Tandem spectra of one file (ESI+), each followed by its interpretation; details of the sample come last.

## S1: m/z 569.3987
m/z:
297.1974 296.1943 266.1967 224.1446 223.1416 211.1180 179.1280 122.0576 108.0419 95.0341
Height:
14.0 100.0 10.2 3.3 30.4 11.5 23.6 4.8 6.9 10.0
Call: Tentative composition C26H54N6NaO6+. (p = 0.76). RT 553 s.

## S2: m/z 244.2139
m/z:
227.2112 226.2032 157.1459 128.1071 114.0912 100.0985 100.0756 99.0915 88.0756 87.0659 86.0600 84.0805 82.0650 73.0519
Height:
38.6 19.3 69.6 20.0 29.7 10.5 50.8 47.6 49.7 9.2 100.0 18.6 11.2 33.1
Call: Losses from the precursor: H2O to 226.2032. Low-mass fragments fit 99.0915 C5H11N2+. Formula candidates: C11H26N5O+ (score 0.18, explains 94%). RT 538 s.

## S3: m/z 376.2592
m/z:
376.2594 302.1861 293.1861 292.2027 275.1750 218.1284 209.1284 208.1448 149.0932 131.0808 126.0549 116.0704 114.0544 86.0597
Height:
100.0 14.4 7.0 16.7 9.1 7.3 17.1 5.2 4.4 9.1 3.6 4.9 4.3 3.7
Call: [M+H]+ of C21H33N3O3; best candidate, uncertain: CC(C)(C)C(=O)Nc1cc(NC(=O)C(C)(C)C)cc(NC(=O)C(C)(C)C)c1. (p = 0.53). RT 558 s.
Structure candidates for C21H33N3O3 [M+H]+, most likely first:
CC(C)(C)C(=O)Nc1cc(NC(=O)C(C)(C)C)cc(NC(=O)C(C)(C)C)c1 (0.53)
N-[3,5-bis(2-methylbutanoylamino)phenyl]-2-methylbutanamide, CCC(C)C(=O)Nc1cc(NC(=O)C(C)CC)cc(NC(=O)C(C)CC)c1 (0.05)
CC(C)CC(=O)Nc1cc(NC(=O)C(C)(C)C)cc(NC(=O)C(C)(C)C)c1 (0.03)
something else (0.39)

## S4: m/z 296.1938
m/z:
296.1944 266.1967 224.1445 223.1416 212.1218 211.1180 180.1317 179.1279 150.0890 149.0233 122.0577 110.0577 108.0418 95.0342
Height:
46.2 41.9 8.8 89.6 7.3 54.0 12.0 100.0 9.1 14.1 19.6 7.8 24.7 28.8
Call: [M+Na]+ of C13H27N3O3, probably Fragin, CCCCCCCC(=O)NCC(C(C)C)[N+]([O-])=NO. Another ion of the same compound would help confirm this. (p = 0.77). RT 553 s.

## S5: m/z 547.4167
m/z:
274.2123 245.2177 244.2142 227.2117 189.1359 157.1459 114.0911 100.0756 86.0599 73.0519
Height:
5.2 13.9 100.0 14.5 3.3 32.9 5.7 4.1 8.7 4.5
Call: Tentative composition C26H55N6O6+. (p = 0.77). RT 542 s.
Structure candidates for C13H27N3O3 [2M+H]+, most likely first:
Fragin, CCCCCCCC(=O)NCC(C(C)C)[N+]([O-])=NO (0.30)
something else (0.70)

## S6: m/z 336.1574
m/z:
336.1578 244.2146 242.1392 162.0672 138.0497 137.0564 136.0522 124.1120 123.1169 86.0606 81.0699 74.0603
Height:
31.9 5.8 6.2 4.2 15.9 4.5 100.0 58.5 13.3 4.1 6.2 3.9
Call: Tentative composition C15H27ClNO5+. (p = 0.50). RT 561 s.
Structure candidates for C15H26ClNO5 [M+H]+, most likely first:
CC1(C)CC(OC(=O)CCC(=O)O)CC(C)(C)N1OCCCl (in silico) (0.15)
something else (0.85)

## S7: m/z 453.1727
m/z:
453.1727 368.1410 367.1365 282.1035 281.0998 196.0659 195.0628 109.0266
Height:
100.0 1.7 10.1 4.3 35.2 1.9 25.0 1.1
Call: [M+Na]+ of C20H30O10; best candidate, uncertain: CC1CC(=O)OC(C)CC(=O)OC(C)CC(=O)OC(C)CC(=O)OC(C)CC(=O)O1. Class: Carboxylic acids and derivatives. (p = 0.51). RT 588 s.
Structure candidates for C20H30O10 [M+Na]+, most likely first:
CC1CC(=O)OC(C)CC(=O)OC(C)CC(=O)OC(C)CC(=O)OC(C)CC(=O)O1 (0.51)
CCC1OC(=O)C(CC)OC(=O)C(CC)OC(=O)C(CC)OC(=O)C(CC)OC1=O (0.04)
something else (0.45)

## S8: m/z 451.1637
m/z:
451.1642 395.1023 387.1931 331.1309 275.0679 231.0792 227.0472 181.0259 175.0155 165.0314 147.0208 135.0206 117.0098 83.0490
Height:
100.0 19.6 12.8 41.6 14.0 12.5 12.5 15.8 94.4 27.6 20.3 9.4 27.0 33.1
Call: Losses from the precursor: C4H8 to 395.1023. Tentative composition C19H33O8P2+. (p = 0.61). RT 518 s.

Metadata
Species: Burkholderia cenocepacia
MS platform: impact II
Sample: genotype: wild type; strain: K56-2; extract: ethyl acetate; method: positive mode, impact II; medium: M9 minimal medium
Data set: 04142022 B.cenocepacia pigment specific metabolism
